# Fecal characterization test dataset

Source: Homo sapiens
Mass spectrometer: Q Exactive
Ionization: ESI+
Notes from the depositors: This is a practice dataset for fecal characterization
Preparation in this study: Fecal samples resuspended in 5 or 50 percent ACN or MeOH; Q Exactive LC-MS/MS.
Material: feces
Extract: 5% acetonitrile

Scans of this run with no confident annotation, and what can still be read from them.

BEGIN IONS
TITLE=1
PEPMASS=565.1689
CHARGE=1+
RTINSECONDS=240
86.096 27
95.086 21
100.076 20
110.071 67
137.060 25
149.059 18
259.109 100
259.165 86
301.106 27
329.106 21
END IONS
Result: Fragments with one fitting formula: 137.060 C8H9O2+, 110.071 C5H8N3+, 100.076 C5H10NO+, 95.086 C7H11+, 86.096 C5H12N+. Commonly read as 110.071 (histidine immonium), 86.096 (leucine or isoleucine immonium), though other structures fit. Tentative formulas, best first: C29H26N4NaO7+ (87% of fragment height).

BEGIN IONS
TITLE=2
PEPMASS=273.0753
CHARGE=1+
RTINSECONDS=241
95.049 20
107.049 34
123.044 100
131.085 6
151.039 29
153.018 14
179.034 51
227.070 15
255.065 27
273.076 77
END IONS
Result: Tentatively BIDD:ER0071, O=C1c2c(O)cc(O)cc2OCC1c1ccc(O)cc1 (C15H12O5, [M+H]+). Class: Isoflavonoids.
Ranked candidates for C15H12O5 [M+H]+: 51% BIDD:ER0071, O=C1c2c(O)cc(O)cc2OCC1c1ccc(O)cc1; 18% 6-Hydroxydihydrodaidzein, O=C1c2cc(O)c(O)cc2OCC1c1ccc(O)cc1; 5% 8-Hydroxydihydrodaidzein, O=C1c2ccc(O)c(O)c2OCC1c1ccc(O)cc1; 4% 7,8-dihydroxy-3-(4-hydroxyphenyl)-3,4-dihydrochromen-2-one, O=C1Oc2c(ccc(O)c2O)CC1c1ccc(O)cc1; 22% not listed
Peaks: 273.076 C15H13O5+ (precursor); 255.065 C15H11O4+; 227.070 C14H11O3+; 179.034 C9H7O4+; 153.018 C7H5O4+; 151.039 C8H7O3+; 123.044 C7H7O2+; 107.049 C7H7O+; 95.049 C6H7O+

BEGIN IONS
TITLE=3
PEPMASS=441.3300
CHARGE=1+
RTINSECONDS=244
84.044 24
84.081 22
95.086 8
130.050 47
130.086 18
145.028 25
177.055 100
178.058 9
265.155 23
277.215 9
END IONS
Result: Fragments with one fitting formula: 130.086 C6H12NO2+, 130.050 C5H8NO3+, 95.086 C7H11+, 84.081 C5H10N+, 84.044 C4H6NO+. Commonly read as 84.081 (lysine or pipecolate immonium), 84.044 (glutamate or glutamine fragment), though other structures fit.
